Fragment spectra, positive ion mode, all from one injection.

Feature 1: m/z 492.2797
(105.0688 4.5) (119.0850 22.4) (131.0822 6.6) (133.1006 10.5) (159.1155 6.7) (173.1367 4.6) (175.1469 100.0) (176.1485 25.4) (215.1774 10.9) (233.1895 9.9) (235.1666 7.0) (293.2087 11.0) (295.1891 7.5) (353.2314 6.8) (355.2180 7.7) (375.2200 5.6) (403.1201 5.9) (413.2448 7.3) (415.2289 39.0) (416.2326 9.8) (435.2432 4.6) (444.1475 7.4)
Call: C23H42NO10+; most likely C23H38O10 as [M+NH4]+. No structure assigned. Class: Carboxylic acids and derivatives. (p = 0.83). Retention 5.5 min.
Peak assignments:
  105.0688 C8H9+
  119.0850 C9H11+
  133.1006 C10H13+
  159.1155 C12H15+
  175.1469 C13H19+
  215.1774 C16H23+
  233.1895 C16H25O+
  235.1666 C15H23O2+
  293.2087 C18H29O3+
  295.1891 C17H27O4+
  353.2314 C20H33O5+
  415.2289 C21H35O8+ (C2H7NO2 lost)
Ranked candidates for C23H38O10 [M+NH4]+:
  0.09 (4,6,7,9-tetraacetyloxy-5-propyldecan-2-yl) acetate, CCCC(C(CC(C)OC(C)=O)OC(C)=O)C(OC(C)=O)C(CC(C)OC(C)=O)OC(C)=O
  0.05 CCCC(CC(CC(CC(CC(C)OC(C)=O)OC(C)=O)OC(C)=O)OC(C)=O)OC(C)=O (in silico)
  0.86 other

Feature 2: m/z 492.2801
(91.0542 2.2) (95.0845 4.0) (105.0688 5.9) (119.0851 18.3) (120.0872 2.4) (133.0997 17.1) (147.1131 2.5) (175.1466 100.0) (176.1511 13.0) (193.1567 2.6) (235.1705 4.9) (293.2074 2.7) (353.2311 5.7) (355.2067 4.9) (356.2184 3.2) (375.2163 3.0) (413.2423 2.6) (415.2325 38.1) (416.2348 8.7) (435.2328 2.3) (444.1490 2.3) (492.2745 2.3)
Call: C23H42NO10+; most likely C23H38O10 as [M+NH4]+. No structure assigned. (p = 0.86). Retention 5.5 min.
Peak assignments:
  95.0845 C7H11+
  105.0688 C8H9+
  119.0851 C9H11+
  133.0997 C10H13+
  175.1466 C13H19+
  353.2311 C20H33O5+
  355.2067 C19H31O6+
  415.2325 C21H35O8+ (C2H7NO2 lost)
  492.2745 C23H42NO10+ (precursor)
Ranked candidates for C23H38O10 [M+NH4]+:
  0.09 (4,6,7,9-tetraacetyloxy-5-propyldecan-2-yl) acetate, CCCC(C(CC(C)OC(C)=O)OC(C)=O)C(OC(C)=O)C(CC(C)OC(C)=O)OC(C)=O
  0.05 CCCC(CC(CC(CC(CC(C)OC(C)=O)OC(C)=O)OC(C)=O)OC(C)=O)OC(C)=O (in silico)
  0.86 other

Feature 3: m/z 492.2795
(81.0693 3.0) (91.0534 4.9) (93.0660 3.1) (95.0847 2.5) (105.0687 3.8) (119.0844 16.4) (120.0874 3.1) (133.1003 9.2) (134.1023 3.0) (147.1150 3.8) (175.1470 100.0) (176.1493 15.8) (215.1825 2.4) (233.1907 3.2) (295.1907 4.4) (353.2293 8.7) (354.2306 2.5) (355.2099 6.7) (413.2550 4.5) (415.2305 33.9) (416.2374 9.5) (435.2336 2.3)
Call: C23H42NO10+; most likely C23H38O10 as [M+NH4]+. No structure assigned. Class: Carboxylic acids and derivatives. (p = 0.86). Retention 5.5 min.
Peak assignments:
  91.0534 C7H7+
  119.0844 C9H11+
  133.1003 C10H13+
  175.1470 C13H19+
  353.2293 C20H33O5+
  355.2099 C19H31O6+
  415.2305 C21H35O8+ (C2H7NO2 lost)
Ranked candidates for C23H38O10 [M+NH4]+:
  0.09 (4,6,7,9-tetraacetyloxy-5-propyldecan-2-yl) acetate, CCCC(C(CC(C)OC(C)=O)OC(C)=O)C(OC(C)=O)C(CC(C)OC(C)=O)OC(C)=O
  0.05 CCCC(CC(CC(CC(CC(C)OC(C)=O)OC(C)=O)OC(C)=O)OC(C)=O)OC(C)=O (in silico)
  0.86 other

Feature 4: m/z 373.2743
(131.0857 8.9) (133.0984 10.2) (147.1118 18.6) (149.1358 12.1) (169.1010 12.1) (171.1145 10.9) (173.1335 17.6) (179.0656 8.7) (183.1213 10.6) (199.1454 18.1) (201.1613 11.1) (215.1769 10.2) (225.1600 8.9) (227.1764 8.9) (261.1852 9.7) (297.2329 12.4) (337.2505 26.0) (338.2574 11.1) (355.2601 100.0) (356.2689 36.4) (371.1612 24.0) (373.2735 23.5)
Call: Best ion formula, uncertain: C24H37O3+. Class: Steroids and steroid derivatives. (p = 0.81). Retention 5.5 min.
Peak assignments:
  131.0857 C10H11+
  169.1010 C13H13+
  171.1145 C13H15+
  199.1454 C15H19+
  201.1613 C15H21+
  215.1769 C16H23+
  227.1764 C17H23+
  337.2505 C24H33O+ (2 H2O lost)
  338.2574 C24H34O+•
  355.2601 C24H35O2+ (H2O lost)
  356.2689 C24H36O2+•
  373.2735 C24H37O3+ (precursor)

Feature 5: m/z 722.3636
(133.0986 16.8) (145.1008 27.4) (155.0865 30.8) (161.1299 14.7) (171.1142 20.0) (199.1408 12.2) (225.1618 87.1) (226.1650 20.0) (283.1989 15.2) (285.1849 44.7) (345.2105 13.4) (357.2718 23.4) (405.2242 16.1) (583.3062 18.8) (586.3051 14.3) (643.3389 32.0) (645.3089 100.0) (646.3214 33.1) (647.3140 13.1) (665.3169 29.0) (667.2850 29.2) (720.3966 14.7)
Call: Low-mass fragments fit 145.1008 C11H13+. Retention 5.5 min.

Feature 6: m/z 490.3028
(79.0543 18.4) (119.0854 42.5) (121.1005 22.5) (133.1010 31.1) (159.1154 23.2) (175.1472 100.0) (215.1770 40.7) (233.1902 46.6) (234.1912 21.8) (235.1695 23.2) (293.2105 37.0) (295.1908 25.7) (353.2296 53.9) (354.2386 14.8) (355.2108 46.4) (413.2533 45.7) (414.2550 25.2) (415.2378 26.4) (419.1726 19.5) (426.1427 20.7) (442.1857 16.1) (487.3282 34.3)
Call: C24H44NO9+; most likely C24H40O9 as [M+NH4]+. No structure assigned. (p = 0.79). Retention 5.4 min.
Peak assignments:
  79.0543 C6H7+
  119.0854 C9H11+
  121.1005 C9H13+
  133.1010 C10H13+
  159.1154 C12H15+
  175.1472 C13H19+
  215.1770 C16H23+
  293.2105 C18H29O3+
  353.2296 C20H33O5+
  354.2386 C23H32NO2+
  355.2108 C19H31O6+
  413.2533 C22H37O7+ (C2H7NO2 lost)

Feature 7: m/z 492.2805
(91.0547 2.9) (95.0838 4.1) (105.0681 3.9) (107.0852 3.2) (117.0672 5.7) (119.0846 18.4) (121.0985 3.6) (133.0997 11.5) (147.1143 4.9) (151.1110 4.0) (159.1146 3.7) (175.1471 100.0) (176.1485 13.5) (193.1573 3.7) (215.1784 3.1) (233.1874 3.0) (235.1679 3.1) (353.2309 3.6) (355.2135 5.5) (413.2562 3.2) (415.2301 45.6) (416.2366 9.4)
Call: C23H42NO10+; most likely C23H38O10 as [M+NH4]+. No structure assigned. Class: Carboxylic acids and derivatives. (p = 0.86). Retention 5.5 min.
Peak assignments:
  95.0838 C7H11+
  119.0846 C9H11+
  133.0997 C10H13+
  151.1110 C10H15O+
  175.1471 C13H19+
  415.2301 C21H35O8+ (C2H7NO2 lost)
Ranked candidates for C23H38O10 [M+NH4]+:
  0.09 (4,6,7,9-tetraacetyloxy-5-propyldecan-2-yl) acetate, CCCC(C(CC(C)OC(C)=O)OC(C)=O)C(OC(C)=O)C(CC(C)OC(C)=O)OC(C)=O
  0.05 CCCC(CC(CC(CC(CC(C)OC(C)=O)OC(C)=O)OC(C)=O)OC(C)=O)OC(C)=O (in silico)
  0.86 other

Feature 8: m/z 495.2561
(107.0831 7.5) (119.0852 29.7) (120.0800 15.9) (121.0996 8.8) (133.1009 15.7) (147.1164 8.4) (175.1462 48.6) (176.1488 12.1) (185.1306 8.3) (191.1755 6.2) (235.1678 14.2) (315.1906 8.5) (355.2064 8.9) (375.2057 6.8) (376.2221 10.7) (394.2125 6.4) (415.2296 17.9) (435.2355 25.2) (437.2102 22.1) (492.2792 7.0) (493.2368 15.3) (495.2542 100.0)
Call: Losses from the precursor: C2H4O2 to 435.2355, C6H12O6 to 315.1906. Low-mass fragments fit 147.1164 C11H15+, 133.1009 C10H13+, 120.0800 C8H10N+, 119.0852 C9H11+. Retention 5.5 min.

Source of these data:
Sample origin: Homo sapiens
Instrument: maXis
Study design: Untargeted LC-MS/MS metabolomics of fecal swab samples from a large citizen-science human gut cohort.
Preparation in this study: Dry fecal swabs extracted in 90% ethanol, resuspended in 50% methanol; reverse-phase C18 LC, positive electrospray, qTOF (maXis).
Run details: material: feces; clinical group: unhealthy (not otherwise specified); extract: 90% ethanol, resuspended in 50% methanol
Data set: AmericanGut3K dataset
Tags: Fecal
MassIVE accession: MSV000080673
